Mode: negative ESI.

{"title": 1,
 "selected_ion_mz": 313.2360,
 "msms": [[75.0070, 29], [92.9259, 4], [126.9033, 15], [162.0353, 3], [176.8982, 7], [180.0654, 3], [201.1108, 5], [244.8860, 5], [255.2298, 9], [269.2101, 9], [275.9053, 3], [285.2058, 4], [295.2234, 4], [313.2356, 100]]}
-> Tentative composition C18H33O4-. Observed at 17.9 min. CE 25.

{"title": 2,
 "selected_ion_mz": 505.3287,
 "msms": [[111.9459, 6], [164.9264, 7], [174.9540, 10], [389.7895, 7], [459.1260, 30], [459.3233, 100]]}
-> Tentative composition C33H45O4-. A better scan would help confirm this. (p = 0.73). Observed at 17.9 min. CE 25.
Annotated peaks: m/z 459.3233 C32H43O2-

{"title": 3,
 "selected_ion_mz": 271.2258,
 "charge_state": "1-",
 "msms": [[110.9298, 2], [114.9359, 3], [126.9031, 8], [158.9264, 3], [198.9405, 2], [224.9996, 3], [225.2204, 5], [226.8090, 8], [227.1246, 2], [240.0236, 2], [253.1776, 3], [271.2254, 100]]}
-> Tentative composition C16H31O3-. A better scan would help confirm this. Observed at 17.9 min. CE 25.

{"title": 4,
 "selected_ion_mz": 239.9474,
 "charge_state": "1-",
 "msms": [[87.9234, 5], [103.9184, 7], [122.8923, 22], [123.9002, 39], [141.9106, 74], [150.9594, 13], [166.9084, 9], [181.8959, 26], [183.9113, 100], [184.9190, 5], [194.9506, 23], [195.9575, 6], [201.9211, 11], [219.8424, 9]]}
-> Likely inorganic or metal-containing ion. (p = 0.80). Observed at 17.9 min. CE 25.

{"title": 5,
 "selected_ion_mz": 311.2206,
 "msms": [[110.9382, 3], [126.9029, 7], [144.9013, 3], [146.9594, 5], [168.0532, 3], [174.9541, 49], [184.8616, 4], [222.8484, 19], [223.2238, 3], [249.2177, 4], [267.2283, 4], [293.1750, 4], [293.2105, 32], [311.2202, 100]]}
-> Tentative composition C18H31O4-. Observed at 18.0 min. CE 25.

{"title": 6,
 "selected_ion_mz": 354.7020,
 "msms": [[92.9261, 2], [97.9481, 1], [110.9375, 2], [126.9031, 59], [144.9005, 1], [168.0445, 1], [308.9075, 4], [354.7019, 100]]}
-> Likely inorganic or metal-containing ion. (p = 0.80). Observed at 18.0 min. CE 25.

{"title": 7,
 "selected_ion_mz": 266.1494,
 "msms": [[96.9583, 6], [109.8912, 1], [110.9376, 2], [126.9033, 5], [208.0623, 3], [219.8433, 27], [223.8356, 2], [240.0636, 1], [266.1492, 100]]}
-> Likely inorganic or metal-containing ion. (p = 0.80). Observed at 18.0 min. CE 25.

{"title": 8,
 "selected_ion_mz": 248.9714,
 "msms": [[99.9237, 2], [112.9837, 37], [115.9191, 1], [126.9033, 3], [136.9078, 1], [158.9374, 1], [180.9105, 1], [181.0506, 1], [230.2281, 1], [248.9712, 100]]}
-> Likely inorganic or metal-containing ion. (p = 0.80) The spectrum may be mixed. Observed at 18.0 min. CE 25.

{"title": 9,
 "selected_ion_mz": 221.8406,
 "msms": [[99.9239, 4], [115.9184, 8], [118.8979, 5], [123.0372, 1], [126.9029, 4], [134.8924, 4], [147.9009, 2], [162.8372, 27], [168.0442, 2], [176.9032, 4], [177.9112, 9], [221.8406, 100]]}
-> Likely inorganic or metal-containing ion. (p = 0.80). Observed at 18.0 min. CE 25.

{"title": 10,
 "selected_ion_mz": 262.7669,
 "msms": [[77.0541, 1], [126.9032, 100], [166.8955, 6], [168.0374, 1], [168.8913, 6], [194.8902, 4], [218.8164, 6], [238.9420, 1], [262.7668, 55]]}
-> Likely inorganic or metal-containing ion. (p = 0.80). Observed at 18.1 min. CE 25.

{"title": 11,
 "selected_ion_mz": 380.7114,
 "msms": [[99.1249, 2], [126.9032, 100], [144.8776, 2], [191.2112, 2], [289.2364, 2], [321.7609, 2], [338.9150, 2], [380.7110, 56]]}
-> Likely inorganic or metal-containing ion. (p = 0.65). Observed at 18.1 min. CE 25.

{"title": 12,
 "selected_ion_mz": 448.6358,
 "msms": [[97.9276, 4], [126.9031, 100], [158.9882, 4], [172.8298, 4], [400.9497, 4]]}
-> Likely inorganic or metal-containing ion. (p = 0.65). Observed at 18.1 min. CE 25.

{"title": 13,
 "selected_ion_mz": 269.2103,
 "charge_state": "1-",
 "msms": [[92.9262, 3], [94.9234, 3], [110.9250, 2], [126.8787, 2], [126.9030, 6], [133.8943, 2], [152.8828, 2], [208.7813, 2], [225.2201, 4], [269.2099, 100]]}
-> Tentative composition C16H29O3-. A better scan would help confirm this. Observed at 18.1 min. CE 25.

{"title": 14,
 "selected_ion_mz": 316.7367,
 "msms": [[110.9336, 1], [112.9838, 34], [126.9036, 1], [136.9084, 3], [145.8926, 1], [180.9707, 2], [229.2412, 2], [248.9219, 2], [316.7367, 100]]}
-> Likely inorganic or metal-containing ion. (p = 0.80) The spectrum may be mixed. Observed at 18.1 min. CE 25.

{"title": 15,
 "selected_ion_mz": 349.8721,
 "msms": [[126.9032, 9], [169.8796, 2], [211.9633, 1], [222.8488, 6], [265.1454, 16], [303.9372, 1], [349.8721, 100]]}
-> Likely inorganic or metal-containing ion. (p = 0.80). Observed at 18.2 min. CE 25.

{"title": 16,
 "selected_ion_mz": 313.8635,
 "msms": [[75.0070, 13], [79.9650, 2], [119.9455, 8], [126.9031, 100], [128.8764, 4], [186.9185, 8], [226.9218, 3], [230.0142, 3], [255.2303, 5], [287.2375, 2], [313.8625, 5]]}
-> Likely inorganic or metal-containing ion. (p = 0.80). Observed at 18.2 min. CE 25.

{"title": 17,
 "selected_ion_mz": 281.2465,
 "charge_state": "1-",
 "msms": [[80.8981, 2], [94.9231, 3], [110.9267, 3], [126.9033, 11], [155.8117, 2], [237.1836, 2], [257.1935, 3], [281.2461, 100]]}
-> Tentative composition C18H33O2-. Observed at 18.2 min. CE 25.

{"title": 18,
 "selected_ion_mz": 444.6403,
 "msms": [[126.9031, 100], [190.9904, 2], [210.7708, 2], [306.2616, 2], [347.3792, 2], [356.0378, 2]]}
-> Likely inorganic or metal-containing ion. (p = 0.65). Observed at 18.2 min. CE 25.

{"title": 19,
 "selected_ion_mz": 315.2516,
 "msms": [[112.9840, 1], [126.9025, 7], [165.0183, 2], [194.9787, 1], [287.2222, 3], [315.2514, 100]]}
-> Tentative composition C18H35O4-. A better scan would help confirm this. Observed at 18.2 min. CE 25.

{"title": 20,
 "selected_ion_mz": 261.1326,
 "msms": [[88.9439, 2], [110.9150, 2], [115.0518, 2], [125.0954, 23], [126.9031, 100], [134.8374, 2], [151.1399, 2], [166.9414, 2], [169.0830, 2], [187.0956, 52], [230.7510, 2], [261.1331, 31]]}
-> Tentative composition C12H21O6-. The call may need more than this one scan. The spectrum may be mixed. Observed at 18.2 min. CE 25.

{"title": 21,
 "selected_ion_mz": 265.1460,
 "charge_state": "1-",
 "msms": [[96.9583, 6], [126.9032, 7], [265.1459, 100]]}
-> Tentative composition C12H25O4S-. Observed at 18.2 min. CE 25.

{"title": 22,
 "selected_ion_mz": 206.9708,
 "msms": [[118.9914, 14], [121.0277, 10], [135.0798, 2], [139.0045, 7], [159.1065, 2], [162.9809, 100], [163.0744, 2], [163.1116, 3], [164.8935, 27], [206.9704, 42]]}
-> Likely inorganic or metal-containing ion. (p = 0.80). Observed at 18.2 min. CE 25.

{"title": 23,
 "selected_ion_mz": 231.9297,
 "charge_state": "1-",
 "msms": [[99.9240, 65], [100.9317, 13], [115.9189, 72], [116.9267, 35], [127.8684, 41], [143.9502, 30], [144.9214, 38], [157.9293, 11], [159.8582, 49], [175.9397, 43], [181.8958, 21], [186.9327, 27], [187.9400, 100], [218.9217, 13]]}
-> Likely inorganic or metal-containing ion. (p = 0.80). Observed at 18.2 min. CE 25.

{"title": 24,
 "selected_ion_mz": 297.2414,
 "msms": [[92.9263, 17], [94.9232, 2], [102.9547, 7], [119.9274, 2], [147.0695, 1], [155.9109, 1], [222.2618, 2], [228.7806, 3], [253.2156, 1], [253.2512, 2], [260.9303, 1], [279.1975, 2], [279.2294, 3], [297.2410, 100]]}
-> Tentative composition C18H33O3-. A better scan would help confirm this. Observed at 18.2 min. CE 25.

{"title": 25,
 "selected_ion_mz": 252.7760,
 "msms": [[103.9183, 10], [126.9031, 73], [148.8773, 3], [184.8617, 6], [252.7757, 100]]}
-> Likely inorganic or metal-containing ion. (p = 0.80). Observed at 18.3 min. CE 25.

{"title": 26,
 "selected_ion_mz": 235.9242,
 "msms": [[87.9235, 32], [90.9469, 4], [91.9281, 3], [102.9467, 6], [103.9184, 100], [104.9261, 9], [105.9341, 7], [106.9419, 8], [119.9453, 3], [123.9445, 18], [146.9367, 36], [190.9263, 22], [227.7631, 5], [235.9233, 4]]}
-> Likely inorganic or metal-containing ion. (p = 0.80). Observed at 18.3 min. CE 25.

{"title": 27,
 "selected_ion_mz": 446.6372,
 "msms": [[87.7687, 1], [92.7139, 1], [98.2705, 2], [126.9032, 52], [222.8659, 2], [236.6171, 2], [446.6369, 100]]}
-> Likely inorganic or metal-containing ion. A better scan would help confirm this. (p = 0.78). Observed at 18.3 min. CE 25.

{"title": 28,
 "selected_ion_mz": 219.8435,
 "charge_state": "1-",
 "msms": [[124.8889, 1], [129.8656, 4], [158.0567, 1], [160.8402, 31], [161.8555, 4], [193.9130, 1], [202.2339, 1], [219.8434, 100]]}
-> Likely inorganic or metal-containing ion. A better scan would help confirm this. (p = 0.78). Observed at 18.3 min. CE 25.

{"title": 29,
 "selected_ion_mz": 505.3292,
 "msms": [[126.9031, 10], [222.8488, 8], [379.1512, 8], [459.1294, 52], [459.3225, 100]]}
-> Tentative composition C33H45O4-. A better scan would help confirm this. (p = 0.86). Observed at 18.3 min. CE 25.
Annotated peaks: m/z 459.3225 C32H43O2-

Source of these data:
Species: Mus musculus
Mass spectrometer: Thermo Q Exactive Plus Orbitrap
Material: liver
Method: negative mode, reversed phase C18
Genotype: LBP overexpression knock-in (LBP KI/KI)
Treatment: high-fat diet
Time: 16 weeks
Run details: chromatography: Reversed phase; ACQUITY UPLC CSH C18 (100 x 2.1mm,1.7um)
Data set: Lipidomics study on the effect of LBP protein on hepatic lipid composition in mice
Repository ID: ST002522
